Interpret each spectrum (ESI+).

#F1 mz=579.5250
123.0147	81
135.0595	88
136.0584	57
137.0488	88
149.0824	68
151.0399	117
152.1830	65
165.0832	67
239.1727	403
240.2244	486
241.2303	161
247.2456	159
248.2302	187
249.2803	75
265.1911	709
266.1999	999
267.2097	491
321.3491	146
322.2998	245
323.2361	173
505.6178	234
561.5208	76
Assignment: Small ions: 149.0824 C7H9N4+. RT = 2816 s

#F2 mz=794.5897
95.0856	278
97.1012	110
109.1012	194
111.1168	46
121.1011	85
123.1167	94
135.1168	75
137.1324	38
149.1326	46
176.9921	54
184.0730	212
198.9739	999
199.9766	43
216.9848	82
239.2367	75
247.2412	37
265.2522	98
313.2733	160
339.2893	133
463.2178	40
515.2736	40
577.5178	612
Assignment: Ion formula probably C42H85NO10P+. RT = 2805 s.
Assigned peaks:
577.5178 C37H69O4+
339.2893 C21H39O3+
313.2733 C19H37O3+
265.2522 C18H33O+
239.2367 C16H31O+
184.0730 C5H15NO4P+
149.1326 C11H17+
135.1168 C10H15+
123.1167 C9H15+
121.1011 C9H13+
111.1168 C8H15+
109.1012 C8H13+
97.1012 C7H13+
95.0856 C7H11+

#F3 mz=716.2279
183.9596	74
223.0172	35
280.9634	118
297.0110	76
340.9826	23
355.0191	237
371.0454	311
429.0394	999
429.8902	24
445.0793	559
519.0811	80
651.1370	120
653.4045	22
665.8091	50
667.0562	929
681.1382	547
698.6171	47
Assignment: Reads as siloxane background ion. A better scan would help confirm this. RT = 2833 s

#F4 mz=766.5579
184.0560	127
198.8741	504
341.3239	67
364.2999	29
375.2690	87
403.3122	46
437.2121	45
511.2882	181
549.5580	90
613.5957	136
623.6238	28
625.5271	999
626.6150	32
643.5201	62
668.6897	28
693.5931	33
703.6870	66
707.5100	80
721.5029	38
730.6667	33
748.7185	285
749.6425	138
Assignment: Ion formula probably C40H81NO10P+. RT = 2801 s

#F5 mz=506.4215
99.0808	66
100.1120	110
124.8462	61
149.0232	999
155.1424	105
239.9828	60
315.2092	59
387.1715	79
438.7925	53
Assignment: Small ions: 100.1120 C6H14N+, 99.0808 C6H11O+. RT = 2842 s

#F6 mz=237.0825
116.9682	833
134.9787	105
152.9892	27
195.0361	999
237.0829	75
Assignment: Probably not a sample metabolite as such: calcium adduct ion, CaC8H21O3S+. RT = 2823 s

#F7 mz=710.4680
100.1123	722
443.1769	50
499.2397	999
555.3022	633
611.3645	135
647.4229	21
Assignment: Formula candidates: C35H68NO13+, score 0.59. If C35H68NO13+: main product ions: 611.3645 C29H55O13+, 555.3022 C25H47O13+, 499.2397 C21H39O13+, 443.1769 C17H31O13+. RT = 2824 s

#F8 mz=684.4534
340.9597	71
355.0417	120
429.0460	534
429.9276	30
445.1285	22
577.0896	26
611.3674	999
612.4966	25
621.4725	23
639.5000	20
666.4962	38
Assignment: Reads as siloxane background ion. A better scan would help confirm this. RT = 2817 s

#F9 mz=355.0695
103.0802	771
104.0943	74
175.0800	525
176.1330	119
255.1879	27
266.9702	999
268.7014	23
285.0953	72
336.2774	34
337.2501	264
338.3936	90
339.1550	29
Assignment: Reads as siloxane background ion. A better scan would help confirm this. RT = 2852 s

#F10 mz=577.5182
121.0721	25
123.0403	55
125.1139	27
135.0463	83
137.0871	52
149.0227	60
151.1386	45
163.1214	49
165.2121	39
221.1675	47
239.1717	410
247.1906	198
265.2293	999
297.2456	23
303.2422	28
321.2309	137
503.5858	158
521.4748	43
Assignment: Composition C37H69O4+; not identified further. A better scan would help confirm this. RT = 2858 s

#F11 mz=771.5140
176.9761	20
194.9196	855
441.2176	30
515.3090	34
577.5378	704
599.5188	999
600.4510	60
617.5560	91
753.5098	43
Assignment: Ion formula probably C40H77NaO10P+. This ion alone may not settle the call. RT = 2818 s

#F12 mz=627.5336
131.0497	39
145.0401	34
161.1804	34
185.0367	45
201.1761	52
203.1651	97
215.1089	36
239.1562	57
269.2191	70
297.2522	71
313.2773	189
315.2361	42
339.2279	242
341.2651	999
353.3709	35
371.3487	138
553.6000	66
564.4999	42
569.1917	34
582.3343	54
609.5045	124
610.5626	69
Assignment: Composition C41H71O4+; not identified further. A better scan would help confirm this. Much of the strong signal is not assigned to this ion. RT = 2804 s

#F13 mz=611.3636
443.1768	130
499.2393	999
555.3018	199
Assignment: Ion formula probably C40H52O3P+. Class: Benzene and substituted derivatives. RT = 2808 s.
Assigned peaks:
555.3018 C36H44O3P+ (C4H8 lost)
499.2393 C32H36O3P+ (C8H16 lost)
443.1768 C28H28O3P+ (C12H24 lost)
Chance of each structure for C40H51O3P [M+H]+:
CC(C)(C)c1ccc(OP(Oc2ccc(-c3ccccc3)cc2)Oc2ccc(C(C)(C)C)cc2C(C)(C)C)c(C(C)(C)C)c1 (in silico) (0.10)
something else (0.90)

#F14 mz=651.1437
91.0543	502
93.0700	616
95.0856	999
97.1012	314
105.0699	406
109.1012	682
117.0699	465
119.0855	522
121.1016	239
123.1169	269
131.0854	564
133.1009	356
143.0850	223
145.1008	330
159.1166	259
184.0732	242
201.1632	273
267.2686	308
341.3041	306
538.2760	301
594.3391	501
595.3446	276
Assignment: Small ions: 159.1166 C12H15+, 145.1008 C11H13+, 143.0850 C11H11+, 133.1009 C10H13+, 131.0854 C10H11+, 123.1169 C9H15+, 121.1016 C9H13+, 119.0855 C9H11+, 117.0699 C9H9+, 109.1012 C8H13+, 105.0699 C8H9+, 97.1012 C7H13+, 95.0856 C7H11+, 93.0700 C7H9+, 91.0543 C7H7+. Commonly read as 91.0543 (benzyl or tropylium), though other structures fit. RT = 2853 s

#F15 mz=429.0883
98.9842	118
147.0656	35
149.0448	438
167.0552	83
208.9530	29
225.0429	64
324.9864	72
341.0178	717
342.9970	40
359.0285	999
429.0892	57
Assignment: Reads as siloxane background ion. RT = 2847 s

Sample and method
Organism: Mus musculus
Acquired on: LTQ Orbitrap Velos Pro
Study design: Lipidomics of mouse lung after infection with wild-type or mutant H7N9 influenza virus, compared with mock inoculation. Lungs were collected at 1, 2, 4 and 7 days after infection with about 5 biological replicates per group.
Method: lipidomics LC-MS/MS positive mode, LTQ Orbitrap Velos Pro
Treatment: mock inoculation (PBS)
Material: lung
Time: 1 days
Study: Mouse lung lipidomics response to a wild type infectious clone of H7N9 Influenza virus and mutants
